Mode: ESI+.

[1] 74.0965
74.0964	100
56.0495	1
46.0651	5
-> Ion formula C4H12N+; adduct and structure open. Class: Organonitrogen compounds. The spectrum may be mixed. Observed at 375 s. Energy setting: 30.
Assigned peaks: 46.0651 C2H8N+ (C2H4 lost); 74.0964 C4H12N+ (precursor)

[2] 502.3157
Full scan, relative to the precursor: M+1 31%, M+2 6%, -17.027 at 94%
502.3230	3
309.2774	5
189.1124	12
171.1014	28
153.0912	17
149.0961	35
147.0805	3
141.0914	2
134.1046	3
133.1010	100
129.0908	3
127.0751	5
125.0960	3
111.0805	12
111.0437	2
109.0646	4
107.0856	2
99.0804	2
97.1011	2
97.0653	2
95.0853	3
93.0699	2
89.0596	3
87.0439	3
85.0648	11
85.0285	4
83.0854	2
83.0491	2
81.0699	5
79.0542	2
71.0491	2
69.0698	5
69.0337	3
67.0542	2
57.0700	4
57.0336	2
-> [M+NH4]+ of C29H40O6, probably CCCc1ccc(C2OC(C(O)CO)C3OC(c4ccc(CCC)cc4)OC(CCC)C3O2)cc1. Class: Benzene and substituted derivatives. Observed at 378 s. Energy setting: 30.
Candidates for C29H40O6 [M+NH4]+, with the chance of each: CCCc1ccc(C2OC(C(O)CO)C3OC(c4ccc(CCC)cc4)OC(CCC)C3O2)cc1: 0.80; not listed: 0.20
Assigned peaks: 69.0698 C5H9+; 81.0699 C6H9+; 85.0648 C5H9O+; 111.0805 C7H11O+; 127.0751 C7H11O2+; 133.1010 C10H13+; 149.0961 C10H13O+; 153.0912 C9H13O2+; 171.1014 C9H15O3+; 189.1124 C9H17O4+

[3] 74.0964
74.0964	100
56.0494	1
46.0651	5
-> Ion formula C4H12N+; adduct and structure open. Class: Organonitrogen compounds. The spectrum may be mixed. Observed at 379 s. Energy setting: 30.
Assigned peaks: 46.0651 C2H8N+ (C2H4 lost); 74.0964 C4H12N+ (precursor)

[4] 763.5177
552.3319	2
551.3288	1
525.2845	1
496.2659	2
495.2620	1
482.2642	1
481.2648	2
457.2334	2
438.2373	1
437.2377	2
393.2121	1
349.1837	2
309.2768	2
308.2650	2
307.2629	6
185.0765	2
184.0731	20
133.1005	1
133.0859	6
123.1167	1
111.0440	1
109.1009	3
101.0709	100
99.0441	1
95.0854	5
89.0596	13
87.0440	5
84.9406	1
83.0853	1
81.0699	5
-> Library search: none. Formula: undetermined. Small ions: 133.0859 C6H13O3+, 101.0709 C4H9N2O+, 95.0854 C7H11+, 89.0596 C4H9O2+, 81.0699 C6H9+. The spectrum may be mixed. Observed at 379 s. Energy setting: 30.

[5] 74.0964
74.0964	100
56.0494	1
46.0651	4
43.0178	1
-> Ion formula C4H12N+; adduct and structure open. Class: Organonitrogen compounds. The spectrum may be mixed. Observed at 383 s. Energy setting: 30.
Assigned peaks: 46.0651 C2H8N+ (C2H4 lost); 74.0964 C4H12N+ (precursor)

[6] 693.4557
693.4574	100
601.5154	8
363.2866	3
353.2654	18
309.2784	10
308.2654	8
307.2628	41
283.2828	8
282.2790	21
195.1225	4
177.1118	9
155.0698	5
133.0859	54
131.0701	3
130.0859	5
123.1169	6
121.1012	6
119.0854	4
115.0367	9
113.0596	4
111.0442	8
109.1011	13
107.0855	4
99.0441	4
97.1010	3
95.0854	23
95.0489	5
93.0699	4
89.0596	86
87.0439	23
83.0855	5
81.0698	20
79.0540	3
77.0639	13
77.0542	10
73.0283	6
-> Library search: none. Formula: undetermined. Small ions: 155.0698 C8H11O3+, 133.0859 C6H13O3+, 130.0859 C6H12NO2+, 123.1169 C9H15+, 121.1012 C9H13+, 113.0596 C6H9O2+, 111.0442 C6H7O2+, 109.1011 C8H13+, 95.0854 C7H11+, 95.0489 C6H7O+, 89.0596 C4H9O2+, 87.0439 C4H7O2+, 83.0855 C6H11+, 81.0698 C6H9+, 73.0283 C3H5O2+. Often a marker: 133.0859 (polyethylene glycol unit), 89.0596 (polyethylene glycol unit); isomers are possible. The spectrum may be mixed. Observed at 385 s. Energy setting: 30.

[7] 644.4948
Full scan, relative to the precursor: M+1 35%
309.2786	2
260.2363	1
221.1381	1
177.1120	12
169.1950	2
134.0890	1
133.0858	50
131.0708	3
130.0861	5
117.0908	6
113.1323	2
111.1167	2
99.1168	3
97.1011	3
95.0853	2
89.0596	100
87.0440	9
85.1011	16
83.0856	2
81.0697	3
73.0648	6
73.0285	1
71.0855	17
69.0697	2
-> [M+NH4]+ of C32H66O11; a weak lead is CCCCCCCCCCCCOCCOCCOCCOCCOCCOCCOCCOCCOCCOCCO or something close to it. Class: Organooxygen compounds. Observed at 386 s. Energy setting: 30.
Candidates for C32H66O11 [M+NH4]+, with the chance of each: CCCCCCCCCCCCOCCOCCOCCOCCOCCOCCOCCOCCOCCOCCO: 0.52; not listed: 0.48
Assigned peaks: 71.0855 C5H11+; 73.0648 C4H9O+; 85.1011 C6H13+; 87.0440 C4H7O2+; 89.0596 C4H9O2+; 117.0908 C6H13O2+; 133.0858 C6H13O3+; 177.1120 C8H17O4+

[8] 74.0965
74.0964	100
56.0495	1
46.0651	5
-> Ion formula C4H12N+; adduct and structure open. Class: Organonitrogen compounds. The spectrum may be mixed. Observed at 387 s. Energy setting: 30.
Assigned peaks: 46.0651 C2H8N+ (C2H4 lost); 74.0964 C4H12N+ (precursor)

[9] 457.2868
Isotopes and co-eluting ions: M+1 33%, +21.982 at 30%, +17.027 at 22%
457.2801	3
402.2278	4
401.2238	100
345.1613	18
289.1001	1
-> Ion C28H42O3P+, likely [M+H]+ of C28H41O3P; structure open. Observed at 387 s. Energy setting: 30.
Candidates for C28H41O3P [M+H]+, with the chance of each: CC(C)(C)c1cc(C(C)(C)C)c2op(O)oc3c(C(C)(C)C)cc(C(C)(C)C)cc3c2c1: 0.27; not listed: 0.73
Assigned peaks: 345.1613 C20H26O3P+; 401.2238 C24H34O3P+ (C4H8 lost)

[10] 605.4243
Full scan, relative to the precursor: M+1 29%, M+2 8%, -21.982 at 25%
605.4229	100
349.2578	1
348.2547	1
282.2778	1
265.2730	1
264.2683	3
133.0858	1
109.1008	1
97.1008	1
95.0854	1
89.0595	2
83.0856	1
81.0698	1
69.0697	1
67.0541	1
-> Ion formula C30H62NaO10+; adduct and structure open. Class: Organooxygen compounds. Another ion of the same compound would help confirm this. Observed at 388 s. Energy setting: 30.
Assigned peaks: 67.0541 C5H7+; 69.0697 C5H9+; 81.0698 C6H9+; 83.0856 C6H11+; 89.0595 C4H9O2+; 95.0854 C7H11+; 97.1008 C7H13+; 109.1008 C8H13+; 133.0858 C6H13O3+; 349.2578 C18H37O6+; 605.4229 C30H62NaO10+ (precursor)

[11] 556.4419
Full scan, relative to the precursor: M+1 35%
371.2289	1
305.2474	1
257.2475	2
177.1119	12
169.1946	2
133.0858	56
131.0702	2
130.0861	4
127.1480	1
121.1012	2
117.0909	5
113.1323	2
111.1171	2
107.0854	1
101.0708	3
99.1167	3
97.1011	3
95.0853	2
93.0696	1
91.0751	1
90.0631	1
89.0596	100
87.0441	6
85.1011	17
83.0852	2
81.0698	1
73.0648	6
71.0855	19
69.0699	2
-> [M+NH4]+ of C28H58O9; a weak lead is Octaethylene glycol monododecyl ether, CCCCCCCCCCCCOCCOCCOCCOCCOCCOCCOCCOCCO or something close to it. Class: Organooxygen compounds. Observed at 388 s. Energy setting: 30.
Candidates for C28H58O9 [M+NH4]+, with the chance of each: Octaethylene glycol monododecyl ether, CCCCCCCCCCCCOCCOCCOCCOCCOCCOCCOCCOCCO: 0.56; not listed: 0.44
Assigned peaks: 71.0855 C5H11+; 73.0648 C4H9O+; 85.1011 C6H13+; 87.0441 C4H7O2+; 89.0596 C4H9O2+; 117.0909 C6H13O2+; 133.0858 C6H13O3+; 177.1119 C8H17O4+

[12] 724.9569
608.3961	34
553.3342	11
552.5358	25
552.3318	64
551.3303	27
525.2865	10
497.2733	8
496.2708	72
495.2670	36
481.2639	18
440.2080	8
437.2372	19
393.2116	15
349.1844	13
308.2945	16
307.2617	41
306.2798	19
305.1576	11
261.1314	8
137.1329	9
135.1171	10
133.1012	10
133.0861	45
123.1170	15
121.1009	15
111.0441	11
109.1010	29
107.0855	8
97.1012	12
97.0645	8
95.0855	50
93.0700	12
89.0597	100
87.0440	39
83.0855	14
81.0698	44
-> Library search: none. Formula: undetermined. Small ions: 137.1329 C10H17+, 135.1171 C10H15+, 133.1012 C10H13+, 133.0861 C6H13O3+, 123.1170 C9H15+, 121.1009 C9H13+, 111.0441 C6H7O2+, 109.1010 C8H13+, 107.0855 C8H11+, 97.1012 C7H13+, 97.0645 C6H9O+, 95.0855 C7H11+, 93.0700 C7H9+, 89.0597 C4H9O2+, 87.0440 C4H7O2+, 83.0855 C6H11+, 81.0698 C6H9+. Often a marker: 133.0861 (polyethylene glycol unit), 89.0597 (polyethylene glycol unit); isomers are possible. The spectrum may be mixed. Observed at 388 s. Energy setting: 30.

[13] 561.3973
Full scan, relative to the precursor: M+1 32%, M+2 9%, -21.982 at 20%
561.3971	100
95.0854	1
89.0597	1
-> [M+Na]+ of C28H58O9; a weak lead is Octaethylene glycol monododecyl ether, CCCCCCCCCCCCOCCOCCOCCOCCOCCOCCOCCOCCO or something close to it. Class: Organooxygen compounds. Another ion of the same compound would help confirm this. Observed at 388 s. Energy setting: 30.
Assigned peaks: 89.0597 C4H9O2+; 95.0854 C7H11+; 561.3971 C28H58NaO9+ (precursor)

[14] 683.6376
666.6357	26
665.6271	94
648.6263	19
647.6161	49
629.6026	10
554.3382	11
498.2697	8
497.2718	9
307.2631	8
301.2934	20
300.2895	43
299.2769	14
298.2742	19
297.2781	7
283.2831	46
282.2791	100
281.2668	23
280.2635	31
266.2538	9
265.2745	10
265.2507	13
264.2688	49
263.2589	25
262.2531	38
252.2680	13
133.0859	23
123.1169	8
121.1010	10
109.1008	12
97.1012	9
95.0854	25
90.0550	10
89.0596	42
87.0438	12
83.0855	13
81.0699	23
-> Probably Cer 42:1;O4, C42H83NO5, as [M+H]+. What was isolated is the M+1 isotope of that ion. The spectrum may be mixed. Observed at 389 s. Energy setting: 30.

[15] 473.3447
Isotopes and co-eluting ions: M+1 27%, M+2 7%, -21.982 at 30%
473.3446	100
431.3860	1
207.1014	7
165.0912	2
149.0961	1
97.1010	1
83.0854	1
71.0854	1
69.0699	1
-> Ion formula C24H50NaO7+; adduct and structure open. Another ion of the same compound would help confirm this. Observed at 390 s. Energy setting: 30.

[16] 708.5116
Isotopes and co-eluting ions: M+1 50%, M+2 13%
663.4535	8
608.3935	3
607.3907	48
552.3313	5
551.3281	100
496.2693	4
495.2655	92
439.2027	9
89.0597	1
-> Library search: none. Ranked ion formulas (unconfirmed): C44H71NO4P+ (85% of fragment height). Observed at 390 s. Energy setting: 30.

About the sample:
Organism: Lacticaseibacillus casei
Acquired on: Thermo Orbitrap Exploris 120
Sample metadata: time: 2 hours; medium: MRS; material: bacterial cells; dose: 1.5 mM; method: positive ion mode, reversed phase; treatment: hydrogen peroxide oxidative stress; genotype: evolved strain
Project: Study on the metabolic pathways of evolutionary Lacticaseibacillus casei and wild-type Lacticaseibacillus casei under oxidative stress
